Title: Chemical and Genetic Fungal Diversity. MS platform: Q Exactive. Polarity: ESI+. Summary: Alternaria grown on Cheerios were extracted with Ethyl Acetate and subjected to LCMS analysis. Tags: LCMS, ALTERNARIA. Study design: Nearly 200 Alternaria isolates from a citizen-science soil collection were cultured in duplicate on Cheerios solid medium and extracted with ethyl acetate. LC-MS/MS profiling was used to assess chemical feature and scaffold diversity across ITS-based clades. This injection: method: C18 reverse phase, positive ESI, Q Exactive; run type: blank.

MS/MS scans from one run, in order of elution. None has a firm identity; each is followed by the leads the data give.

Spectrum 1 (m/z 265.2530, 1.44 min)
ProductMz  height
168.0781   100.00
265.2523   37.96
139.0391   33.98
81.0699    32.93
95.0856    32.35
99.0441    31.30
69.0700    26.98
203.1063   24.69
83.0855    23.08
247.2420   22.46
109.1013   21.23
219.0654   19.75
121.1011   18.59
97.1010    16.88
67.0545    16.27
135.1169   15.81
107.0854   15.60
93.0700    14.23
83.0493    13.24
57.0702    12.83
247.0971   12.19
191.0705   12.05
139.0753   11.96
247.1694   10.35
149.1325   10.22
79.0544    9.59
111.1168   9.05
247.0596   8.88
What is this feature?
Composition C18H33O+; not identified further. (p = 0.99)

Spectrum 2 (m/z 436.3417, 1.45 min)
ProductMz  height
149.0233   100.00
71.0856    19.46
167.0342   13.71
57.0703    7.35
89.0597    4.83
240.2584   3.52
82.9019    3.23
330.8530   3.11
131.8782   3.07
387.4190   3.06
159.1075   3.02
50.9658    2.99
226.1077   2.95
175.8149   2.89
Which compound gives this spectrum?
C26H46NO4+; most likely C26H42O4 as [M+NH4]+. No structure assigned. Class: Benzene and substituted derivatives. (p = 0.91).
Chance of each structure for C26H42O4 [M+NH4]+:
11% Dinonyl phthalate, CCCCCCCCCOC(=O)c1ccccc1C(=O)OCCCCCCCCC
5% Octyl decyl phthalate, CCCCCCCCCCOC(=O)c1ccccc1C(=O)OCCCCCCCC
4% 1-O-heptyl 2-O-undecyl benzene-1,2-dicarboxylate, CCCCCCCCCCCOC(=O)c1ccccc1C(=O)OCCCCCCC
3% bis(2-ethylheptyl) benzene-1,2-dicarboxylate, CCCCCC(CC)COC(=O)c1ccccc1C(=O)OCC(CC)CCCCC
77% other

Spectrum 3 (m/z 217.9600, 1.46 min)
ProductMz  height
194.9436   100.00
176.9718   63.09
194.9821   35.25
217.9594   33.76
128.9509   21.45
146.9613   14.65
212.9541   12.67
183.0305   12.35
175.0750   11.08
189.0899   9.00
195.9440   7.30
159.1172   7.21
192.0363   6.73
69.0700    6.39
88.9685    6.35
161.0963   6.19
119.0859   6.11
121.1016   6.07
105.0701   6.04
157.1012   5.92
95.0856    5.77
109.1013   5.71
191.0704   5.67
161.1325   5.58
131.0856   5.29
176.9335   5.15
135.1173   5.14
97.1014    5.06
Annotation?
Likely metal adduct ion. (p = 0.66)

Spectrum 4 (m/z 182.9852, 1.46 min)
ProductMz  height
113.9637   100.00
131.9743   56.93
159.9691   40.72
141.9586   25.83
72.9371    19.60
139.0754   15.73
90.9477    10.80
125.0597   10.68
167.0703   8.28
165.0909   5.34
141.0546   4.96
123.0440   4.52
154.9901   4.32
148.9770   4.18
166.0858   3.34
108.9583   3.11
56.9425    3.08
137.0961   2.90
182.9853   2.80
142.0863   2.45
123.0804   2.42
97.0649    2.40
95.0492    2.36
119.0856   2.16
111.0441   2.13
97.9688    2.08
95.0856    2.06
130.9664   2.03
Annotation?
Likely inorganic or metal-containing ion. (p = 0.80)

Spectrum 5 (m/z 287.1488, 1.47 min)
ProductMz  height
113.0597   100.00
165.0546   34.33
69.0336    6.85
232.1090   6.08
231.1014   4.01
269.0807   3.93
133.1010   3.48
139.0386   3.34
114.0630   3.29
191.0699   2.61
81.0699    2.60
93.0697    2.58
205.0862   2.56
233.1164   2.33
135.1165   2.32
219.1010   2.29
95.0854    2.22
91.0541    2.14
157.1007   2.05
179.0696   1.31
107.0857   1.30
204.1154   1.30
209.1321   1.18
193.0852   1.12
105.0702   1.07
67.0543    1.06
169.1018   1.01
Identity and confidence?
[M+H]+ of C14H22O6; best candidate, uncertain: C=C(C)C(=O)OCCOCCOCCOC(=O)C(=C)C. Class: Carboxylic acids and derivatives. (p = 0.69).
Chance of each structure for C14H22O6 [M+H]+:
69% C=C(C)C(=O)OCCOCCOCCOC(=O)C(=C)C
31% other

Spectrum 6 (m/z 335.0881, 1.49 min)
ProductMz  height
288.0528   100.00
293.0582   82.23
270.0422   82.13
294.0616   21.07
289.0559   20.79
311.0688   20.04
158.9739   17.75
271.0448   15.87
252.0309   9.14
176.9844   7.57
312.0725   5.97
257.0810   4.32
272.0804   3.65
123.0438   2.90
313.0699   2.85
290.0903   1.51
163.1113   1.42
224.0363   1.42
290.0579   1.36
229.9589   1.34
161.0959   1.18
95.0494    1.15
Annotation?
Likely calcium adduct ion: CaC11H21NO8+. (p = 0.54)

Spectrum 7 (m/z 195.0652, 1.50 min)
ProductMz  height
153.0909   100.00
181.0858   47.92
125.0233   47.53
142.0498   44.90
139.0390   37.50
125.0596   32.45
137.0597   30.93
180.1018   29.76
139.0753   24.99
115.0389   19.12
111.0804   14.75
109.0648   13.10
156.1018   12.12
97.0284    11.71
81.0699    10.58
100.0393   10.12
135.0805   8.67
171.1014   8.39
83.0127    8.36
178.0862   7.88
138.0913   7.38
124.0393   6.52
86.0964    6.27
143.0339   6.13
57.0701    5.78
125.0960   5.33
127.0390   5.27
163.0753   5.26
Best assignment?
C10H11O4+; most likely C10H10O4 as [M+H]+. No structure assigned. Some main peaks are unassigned, so the spectrum may be mixed.

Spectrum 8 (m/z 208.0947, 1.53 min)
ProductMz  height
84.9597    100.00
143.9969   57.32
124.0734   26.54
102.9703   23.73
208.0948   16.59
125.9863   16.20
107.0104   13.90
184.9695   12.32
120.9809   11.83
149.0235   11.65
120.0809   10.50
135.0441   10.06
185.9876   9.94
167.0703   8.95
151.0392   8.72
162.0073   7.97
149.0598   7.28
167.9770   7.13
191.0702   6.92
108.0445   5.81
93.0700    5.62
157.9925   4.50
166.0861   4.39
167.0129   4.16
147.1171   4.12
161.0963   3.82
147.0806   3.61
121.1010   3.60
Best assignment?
Tentative composition C9H15NNaO3+. This ion alone may not settle the call. Some main peaks are unassigned, so the spectrum may be mixed.

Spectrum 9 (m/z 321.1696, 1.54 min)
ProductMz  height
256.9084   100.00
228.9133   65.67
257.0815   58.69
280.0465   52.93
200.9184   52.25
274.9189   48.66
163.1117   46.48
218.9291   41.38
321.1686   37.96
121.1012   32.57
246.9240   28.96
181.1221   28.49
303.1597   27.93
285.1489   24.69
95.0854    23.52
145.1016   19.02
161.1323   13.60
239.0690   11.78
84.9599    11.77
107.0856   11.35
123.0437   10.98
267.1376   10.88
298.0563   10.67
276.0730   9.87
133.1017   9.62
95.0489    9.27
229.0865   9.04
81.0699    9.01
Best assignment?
C18H25O5+; most likely C18H24O5 as [M+H]+. No structure assigned. Some main peaks are unassigned, so the spectrum may be mixed.

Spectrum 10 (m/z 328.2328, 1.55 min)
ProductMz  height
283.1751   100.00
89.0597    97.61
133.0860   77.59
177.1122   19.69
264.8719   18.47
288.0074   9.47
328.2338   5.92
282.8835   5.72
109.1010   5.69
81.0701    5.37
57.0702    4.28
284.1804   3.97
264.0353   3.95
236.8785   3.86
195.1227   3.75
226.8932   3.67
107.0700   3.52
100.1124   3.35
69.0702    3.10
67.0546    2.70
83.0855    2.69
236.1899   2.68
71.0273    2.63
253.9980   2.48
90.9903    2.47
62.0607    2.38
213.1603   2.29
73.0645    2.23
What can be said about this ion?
[M+NH4]+ of C14H30O7; best candidate, uncertain: CCOCCOCCOCCOCCOCCOCCO. Class: Organooxygen compounds. (p = 0.61).
Chance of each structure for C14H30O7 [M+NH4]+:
61% CCOCCOCCOCCOCCOCCOCCO
39% other

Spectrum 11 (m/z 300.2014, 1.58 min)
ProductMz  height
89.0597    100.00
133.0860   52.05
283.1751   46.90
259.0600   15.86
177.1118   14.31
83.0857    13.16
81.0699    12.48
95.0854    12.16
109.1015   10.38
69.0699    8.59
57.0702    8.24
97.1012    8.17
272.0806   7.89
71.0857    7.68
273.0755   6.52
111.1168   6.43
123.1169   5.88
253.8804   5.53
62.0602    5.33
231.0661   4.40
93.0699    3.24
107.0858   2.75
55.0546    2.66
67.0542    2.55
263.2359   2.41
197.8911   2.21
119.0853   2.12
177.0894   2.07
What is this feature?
Tentative composition C12H30NO7+. (p = 0.66).
Chance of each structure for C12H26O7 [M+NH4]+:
36% Hexaethylene glycol, OCCOCCOCCOCCOCCOCCO
64% other

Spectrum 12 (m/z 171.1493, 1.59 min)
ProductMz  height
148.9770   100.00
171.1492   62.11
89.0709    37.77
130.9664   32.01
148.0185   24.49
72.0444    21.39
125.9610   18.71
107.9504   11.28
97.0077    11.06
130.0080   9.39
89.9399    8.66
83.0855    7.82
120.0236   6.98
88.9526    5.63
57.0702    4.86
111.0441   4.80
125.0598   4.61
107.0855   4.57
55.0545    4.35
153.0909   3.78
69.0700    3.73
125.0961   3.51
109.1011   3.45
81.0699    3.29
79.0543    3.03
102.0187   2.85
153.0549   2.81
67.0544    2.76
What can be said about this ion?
Composition C9H19N2O+; not identified further. A better scan would help confirm this. Some main peaks are unassigned, so the spectrum may be mixed.

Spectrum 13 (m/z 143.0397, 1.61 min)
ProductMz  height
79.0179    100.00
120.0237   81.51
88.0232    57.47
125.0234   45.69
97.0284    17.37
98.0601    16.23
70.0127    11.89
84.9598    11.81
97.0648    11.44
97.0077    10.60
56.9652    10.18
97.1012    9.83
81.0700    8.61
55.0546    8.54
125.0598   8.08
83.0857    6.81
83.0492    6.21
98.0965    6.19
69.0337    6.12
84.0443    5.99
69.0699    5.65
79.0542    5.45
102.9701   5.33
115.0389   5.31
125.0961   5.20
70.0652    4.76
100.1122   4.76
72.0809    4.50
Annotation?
Small ions: 98.0601 C5H8NO+, 97.0648 C6H9O+, 81.0700 C6H9+.

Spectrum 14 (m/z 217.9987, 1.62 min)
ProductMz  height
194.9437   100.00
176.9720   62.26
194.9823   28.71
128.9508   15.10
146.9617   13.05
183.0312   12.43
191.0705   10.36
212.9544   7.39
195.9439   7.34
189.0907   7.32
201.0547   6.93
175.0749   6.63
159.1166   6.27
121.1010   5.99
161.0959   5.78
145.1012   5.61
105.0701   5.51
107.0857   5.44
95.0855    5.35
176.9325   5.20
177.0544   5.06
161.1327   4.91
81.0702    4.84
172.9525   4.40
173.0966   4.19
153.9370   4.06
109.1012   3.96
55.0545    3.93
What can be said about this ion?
Likely iron adduct ion: FeC5H10N2O4+. (p = 0.85)

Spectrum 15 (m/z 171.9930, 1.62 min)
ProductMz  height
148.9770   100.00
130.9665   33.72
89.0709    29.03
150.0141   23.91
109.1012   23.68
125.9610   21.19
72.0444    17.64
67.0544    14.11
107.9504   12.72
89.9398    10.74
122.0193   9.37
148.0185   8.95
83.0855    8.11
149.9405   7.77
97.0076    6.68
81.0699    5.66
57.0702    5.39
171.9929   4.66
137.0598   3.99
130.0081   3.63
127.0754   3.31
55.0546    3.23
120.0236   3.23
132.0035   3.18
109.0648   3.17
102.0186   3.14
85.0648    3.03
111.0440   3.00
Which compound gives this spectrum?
Likely inorganic or metal-containing ion. (p = 0.80)

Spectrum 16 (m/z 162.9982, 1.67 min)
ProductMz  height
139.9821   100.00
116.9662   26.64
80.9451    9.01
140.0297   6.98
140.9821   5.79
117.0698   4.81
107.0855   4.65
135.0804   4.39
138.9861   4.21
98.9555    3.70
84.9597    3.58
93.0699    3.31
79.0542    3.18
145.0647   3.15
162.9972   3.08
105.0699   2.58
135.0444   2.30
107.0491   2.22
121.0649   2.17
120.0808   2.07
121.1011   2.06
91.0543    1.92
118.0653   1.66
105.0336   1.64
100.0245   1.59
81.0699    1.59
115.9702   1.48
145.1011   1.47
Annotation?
Likely inorganic or metal-containing ion. A better scan would help confirm this. (p = 0.78)

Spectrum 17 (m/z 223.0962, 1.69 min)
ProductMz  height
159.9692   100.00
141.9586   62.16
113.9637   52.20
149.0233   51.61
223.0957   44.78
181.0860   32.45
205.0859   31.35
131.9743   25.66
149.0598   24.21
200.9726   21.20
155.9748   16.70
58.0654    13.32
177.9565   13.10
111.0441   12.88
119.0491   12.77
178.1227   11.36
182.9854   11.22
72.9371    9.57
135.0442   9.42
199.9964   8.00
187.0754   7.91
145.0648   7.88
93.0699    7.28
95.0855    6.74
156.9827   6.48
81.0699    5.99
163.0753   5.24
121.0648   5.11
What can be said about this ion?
C12H15O4+; most likely C12H14O4 as [M+H]+. No structure assigned. Some main peaks are unassigned, so the spectrum may be mixed.

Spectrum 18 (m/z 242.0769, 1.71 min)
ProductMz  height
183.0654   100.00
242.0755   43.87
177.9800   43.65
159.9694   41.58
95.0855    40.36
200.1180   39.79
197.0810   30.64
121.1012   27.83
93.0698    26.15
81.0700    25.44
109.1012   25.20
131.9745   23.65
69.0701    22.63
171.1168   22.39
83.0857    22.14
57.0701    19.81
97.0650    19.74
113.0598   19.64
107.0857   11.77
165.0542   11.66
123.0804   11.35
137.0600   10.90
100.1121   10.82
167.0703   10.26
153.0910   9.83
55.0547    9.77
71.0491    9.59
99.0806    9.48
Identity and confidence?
Small ions: 95.0855 C7H11+, 93.0698 C7H9+, 81.0700 C6H9+.

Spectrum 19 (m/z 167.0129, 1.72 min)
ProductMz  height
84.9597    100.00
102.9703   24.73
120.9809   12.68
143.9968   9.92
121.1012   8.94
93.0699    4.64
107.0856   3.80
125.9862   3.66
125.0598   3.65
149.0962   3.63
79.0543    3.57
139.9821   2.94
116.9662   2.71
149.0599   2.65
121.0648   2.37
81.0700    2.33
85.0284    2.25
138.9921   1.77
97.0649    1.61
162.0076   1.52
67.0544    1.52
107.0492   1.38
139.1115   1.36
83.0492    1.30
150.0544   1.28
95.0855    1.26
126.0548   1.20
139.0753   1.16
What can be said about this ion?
Likely inorganic or metal-containing ion. (p = 0.80)
